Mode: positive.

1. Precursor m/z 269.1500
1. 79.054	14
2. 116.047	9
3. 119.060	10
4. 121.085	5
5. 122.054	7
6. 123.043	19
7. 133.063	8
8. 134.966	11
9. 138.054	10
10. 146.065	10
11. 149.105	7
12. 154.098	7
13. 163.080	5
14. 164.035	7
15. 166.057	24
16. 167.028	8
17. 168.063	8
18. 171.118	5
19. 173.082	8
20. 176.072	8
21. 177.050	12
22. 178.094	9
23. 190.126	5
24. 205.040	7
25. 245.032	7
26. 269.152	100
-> By mass alone: 121.085 C5H13O3+, 119.060 C7H7N2+, 79.054 C6H7+. Elutes at 33 s.

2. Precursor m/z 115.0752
1. 87.050	12
2. 97.065	43 C6H9O+ (loss of H2O)
3. 115.076	100 C6H11O2+ (precursor)
-> Ion C6H11O2+, likely [M+H]+ of C6H10O2; structure open. This scan alone may not settle the call. Elutes at 45 s.

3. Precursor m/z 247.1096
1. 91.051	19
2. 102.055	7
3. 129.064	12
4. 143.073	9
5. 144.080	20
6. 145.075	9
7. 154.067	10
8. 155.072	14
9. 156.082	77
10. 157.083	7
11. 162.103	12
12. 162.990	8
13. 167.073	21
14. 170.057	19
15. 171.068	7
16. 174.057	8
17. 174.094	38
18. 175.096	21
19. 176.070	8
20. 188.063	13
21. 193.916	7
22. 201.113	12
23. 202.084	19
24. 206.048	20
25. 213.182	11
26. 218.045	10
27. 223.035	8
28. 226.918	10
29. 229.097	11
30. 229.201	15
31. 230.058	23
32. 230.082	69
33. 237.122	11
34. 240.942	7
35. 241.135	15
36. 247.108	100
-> Composition C13H15N2O3+; not identified further. This scan alone may not settle the call. Elutes at 80 s.

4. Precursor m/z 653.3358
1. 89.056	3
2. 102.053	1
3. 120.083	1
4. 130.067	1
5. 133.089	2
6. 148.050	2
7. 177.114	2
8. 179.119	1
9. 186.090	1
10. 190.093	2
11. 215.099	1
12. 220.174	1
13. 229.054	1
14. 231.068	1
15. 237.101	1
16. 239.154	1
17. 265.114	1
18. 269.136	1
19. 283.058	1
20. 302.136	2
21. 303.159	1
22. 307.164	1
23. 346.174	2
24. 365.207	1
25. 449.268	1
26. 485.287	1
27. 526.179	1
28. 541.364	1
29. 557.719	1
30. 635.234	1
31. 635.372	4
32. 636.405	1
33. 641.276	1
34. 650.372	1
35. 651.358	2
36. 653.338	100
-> Tentative composition C28H54NaO15+. This ion alone may not settle the call. Elutes at 155 s.

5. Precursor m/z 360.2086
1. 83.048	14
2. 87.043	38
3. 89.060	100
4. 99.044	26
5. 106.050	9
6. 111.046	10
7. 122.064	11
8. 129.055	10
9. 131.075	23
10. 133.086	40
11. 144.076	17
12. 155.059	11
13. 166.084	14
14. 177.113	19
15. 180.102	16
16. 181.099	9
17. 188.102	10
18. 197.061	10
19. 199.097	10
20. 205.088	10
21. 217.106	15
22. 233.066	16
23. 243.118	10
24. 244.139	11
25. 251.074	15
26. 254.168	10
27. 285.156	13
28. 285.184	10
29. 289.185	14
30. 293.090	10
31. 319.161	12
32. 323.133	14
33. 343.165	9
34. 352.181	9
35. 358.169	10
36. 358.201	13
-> By mass alone: 144.076 C5H10N3O2+, 129.055 C6H9O3+, 106.050 C3H8NO3+, 89.060 C4H9O2+, 87.043 C4H7O2+. Often a marker: 89.060 (polyethylene glycol unit); isomers are possible. Elutes at 157 s.

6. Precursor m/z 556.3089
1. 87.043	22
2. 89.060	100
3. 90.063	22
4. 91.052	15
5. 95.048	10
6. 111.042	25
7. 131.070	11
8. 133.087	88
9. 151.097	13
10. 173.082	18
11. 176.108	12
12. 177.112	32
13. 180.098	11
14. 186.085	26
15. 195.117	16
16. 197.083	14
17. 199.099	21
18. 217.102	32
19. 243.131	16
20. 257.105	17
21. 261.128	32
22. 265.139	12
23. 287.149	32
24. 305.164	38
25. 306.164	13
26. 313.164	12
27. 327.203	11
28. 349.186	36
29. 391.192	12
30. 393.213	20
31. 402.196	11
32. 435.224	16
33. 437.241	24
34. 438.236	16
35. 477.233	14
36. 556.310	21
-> By mass alone: 89.060 C4H9O2+, 87.043 C4H7O2+. Often a marker: 89.060 (polyethylene glycol unit); isomers are possible. Elutes at 160 s.

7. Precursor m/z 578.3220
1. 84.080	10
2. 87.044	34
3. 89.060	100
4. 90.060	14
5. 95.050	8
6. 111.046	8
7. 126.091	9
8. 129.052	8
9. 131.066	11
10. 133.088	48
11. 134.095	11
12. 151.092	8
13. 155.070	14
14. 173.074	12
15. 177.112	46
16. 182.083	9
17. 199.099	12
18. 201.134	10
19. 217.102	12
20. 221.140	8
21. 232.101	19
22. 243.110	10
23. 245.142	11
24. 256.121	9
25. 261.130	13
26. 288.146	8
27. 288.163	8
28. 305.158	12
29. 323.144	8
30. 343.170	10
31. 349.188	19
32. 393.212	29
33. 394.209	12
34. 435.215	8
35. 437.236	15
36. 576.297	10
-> By mass alone: 95.050 C6H7O+, 89.060 C4H9O2+, 87.044 C4H7O2+, 84.080 C5H10N+. Often a marker: 89.060 (polyethylene glycol unit); isomers are possible. Elutes at 161 s.

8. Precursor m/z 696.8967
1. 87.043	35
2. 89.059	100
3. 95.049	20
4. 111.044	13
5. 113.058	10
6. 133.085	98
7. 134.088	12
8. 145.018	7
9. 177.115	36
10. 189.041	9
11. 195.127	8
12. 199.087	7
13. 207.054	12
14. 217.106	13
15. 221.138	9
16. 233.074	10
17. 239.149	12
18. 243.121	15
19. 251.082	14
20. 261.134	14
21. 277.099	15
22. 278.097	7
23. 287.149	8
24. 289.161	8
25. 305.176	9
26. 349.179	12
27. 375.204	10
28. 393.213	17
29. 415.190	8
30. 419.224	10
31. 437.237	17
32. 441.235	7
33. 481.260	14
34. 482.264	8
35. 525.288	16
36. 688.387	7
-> By mass alone: 111.044 C6H7O2+, 89.059 C4H9O2+, 87.043 C4H7O2+. Often a marker: 89.059 (polyethylene glycol unit); isomers are possible. Elutes at 165 s.

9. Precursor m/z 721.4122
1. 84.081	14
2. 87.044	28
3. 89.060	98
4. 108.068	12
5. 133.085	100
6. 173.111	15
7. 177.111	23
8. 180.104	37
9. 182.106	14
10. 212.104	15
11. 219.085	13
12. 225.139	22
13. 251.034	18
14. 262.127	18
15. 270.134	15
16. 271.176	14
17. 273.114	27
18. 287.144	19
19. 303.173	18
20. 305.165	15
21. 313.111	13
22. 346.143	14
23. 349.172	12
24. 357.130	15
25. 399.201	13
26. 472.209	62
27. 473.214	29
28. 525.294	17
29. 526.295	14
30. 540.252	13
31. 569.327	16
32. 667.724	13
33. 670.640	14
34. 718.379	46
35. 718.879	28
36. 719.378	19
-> By mass alone: 89.060 C4H9O2+, 87.044 C4H7O2+, 84.081 C5H10N+. Often a marker: 89.060 (polyethylene glycol unit); isomers are possible. Elutes at 166 s.

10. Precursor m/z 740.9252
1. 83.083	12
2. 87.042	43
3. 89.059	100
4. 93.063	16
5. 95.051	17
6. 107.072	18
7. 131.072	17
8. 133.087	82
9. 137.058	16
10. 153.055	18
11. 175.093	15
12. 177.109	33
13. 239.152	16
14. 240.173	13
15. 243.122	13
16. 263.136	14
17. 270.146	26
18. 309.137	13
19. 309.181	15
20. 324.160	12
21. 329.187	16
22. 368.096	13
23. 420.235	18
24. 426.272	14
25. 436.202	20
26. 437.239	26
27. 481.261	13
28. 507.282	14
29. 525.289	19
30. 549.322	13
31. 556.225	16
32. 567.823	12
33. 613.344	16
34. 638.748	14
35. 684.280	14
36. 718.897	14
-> By mass alone: 153.055 C8H9O3+, 89.059 C4H9O2+. Often a marker: 89.059 (polyethylene glycol unit); isomers are possible. Elutes at 167 s.

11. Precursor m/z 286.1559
1. 86.061	9 C4H8NO+
2. 118.086	3 C5H12NO2+
3. 125.001	3
4. 128.062	6 C10H8+•
5. 129.075	3
6. 141.055	3
7. 143.073	17 C10H9N+•
8. 156.078	8
9. 156.101	5 C8H14NO2+
10. 157.086	9
11. 158.096	12 C11H12N+
12. 165.053	6 C7H7N3O2+•
13. 172.115	3
14. 173.111	3
15. 182.082	7
16. 183.091	19 C12H11N2+
17. 184.093	5
18. 185.086	3
19. 185.106	3 C12H13N2+
20. 186.114	3 C12H14N2+•
21. 190.065	3 C14H8N+ (loss of C2H12N2O2)
22. 198.103	5 C12H12N3+ (loss of C4H8O2)
23. 199.106	9
24. 200.089	7
25. 200.118	9 C12H14N3+ (loss of C4H6O2)
26. 205.098	3 C11H13N2O2+ (loss of C5H7N)
27. 212.116	15
28. 213.126	3 C15H17O+ (loss of CH3N3O)
29. 216.146	3
30. 240.150	4 C15H18N3+ (loss of CH2O2)
31. 250.125	3
32. 252.115	4
33. 268.145	31 C16H18N3O+ (loss of H2O)
34. 269.150	6
35. 271.109	3
36. 286.156	100 C16H20N3O2+ (precursor)
-> Tentative composition C16H20N3O2+. Elutes at 169 s.

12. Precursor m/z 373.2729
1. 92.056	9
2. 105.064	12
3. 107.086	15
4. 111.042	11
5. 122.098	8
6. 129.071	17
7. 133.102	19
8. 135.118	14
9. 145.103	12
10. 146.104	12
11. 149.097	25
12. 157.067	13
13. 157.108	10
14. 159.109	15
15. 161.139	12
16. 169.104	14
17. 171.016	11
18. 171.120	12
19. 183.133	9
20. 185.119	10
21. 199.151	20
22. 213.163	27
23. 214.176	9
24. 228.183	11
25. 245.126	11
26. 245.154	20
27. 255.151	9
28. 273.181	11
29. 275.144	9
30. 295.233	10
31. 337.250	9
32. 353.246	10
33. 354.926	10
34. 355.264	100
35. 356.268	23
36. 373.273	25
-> Composition C24H37O3+; not identified further. Elutes at 178 s.

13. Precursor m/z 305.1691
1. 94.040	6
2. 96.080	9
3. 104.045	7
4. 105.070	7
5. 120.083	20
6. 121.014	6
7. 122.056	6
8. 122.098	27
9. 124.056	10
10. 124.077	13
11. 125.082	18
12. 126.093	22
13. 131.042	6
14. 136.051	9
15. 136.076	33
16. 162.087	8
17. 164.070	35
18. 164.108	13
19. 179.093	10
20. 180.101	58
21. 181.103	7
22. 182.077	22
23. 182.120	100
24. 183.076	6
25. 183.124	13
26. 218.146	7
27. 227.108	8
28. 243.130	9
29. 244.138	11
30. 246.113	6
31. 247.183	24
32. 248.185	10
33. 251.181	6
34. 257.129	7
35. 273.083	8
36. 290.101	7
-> By mass alone: 105.070 C8H9+, 96.080 C6H10N+. Elutes at 178 s.

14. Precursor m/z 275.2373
1. 81.066	5
2. 95.085	5 C7H11+
3. 97.066	4
4. 105.071	5
5. 107.057	4
6. 108.092	7
7. 109.067	4
8. 117.993	5
9. 135.116	9 C10H15+
10. 147.118	6 C11H15+
11. 148.120	10
12. 149.134	12
13. 161.142	6
14. 171.047	5
15. 171.083	4
16. 171.794	4
17. 172.116	6
18. 175.147	7 C13H19+
19. 176.150	5
20. 193.159	4 C13H21O+ (loss of C6H10)
21. 203.179	15 C15H23+ (loss of C4H8O)
22. 215.969	4
23. 235.127	3
24. 244.109	5
25. 251.043	4
26. 251.088	4
27. 253.074	4
28. 253.139	5
29. 254.126	3
30. 257.141	4
31. 257.227	100 C19H29+ (loss of H2O)
32. 258.235	4
33. 259.161	3
34. 264.143	12
35. 265.142	4
36. 273.221	4
-> Ion C19H31O+, likely [M+H]+ of C19H30O; structure open. Elutes at 223 s.
Candidates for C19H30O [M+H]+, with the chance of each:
Androstenol, CC12C=CCC1C1CCC3CC(O)CCC3(C)C1CC2 0.47
CC12CCCC1C1CCC3C(=O)CCCC3(C)C1CC2 0.06
CC12CCCC1C1CC=C3CC(O)CCC3(C)C1CC2 0.04
other 0.43

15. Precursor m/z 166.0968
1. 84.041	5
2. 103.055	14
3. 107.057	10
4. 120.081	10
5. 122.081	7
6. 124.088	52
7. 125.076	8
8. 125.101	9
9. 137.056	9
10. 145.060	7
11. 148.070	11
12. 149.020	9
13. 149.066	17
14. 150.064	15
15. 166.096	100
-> Tentative composition C8H12N3O+. This scan alone may not settle the call. Elutes at 592 s.
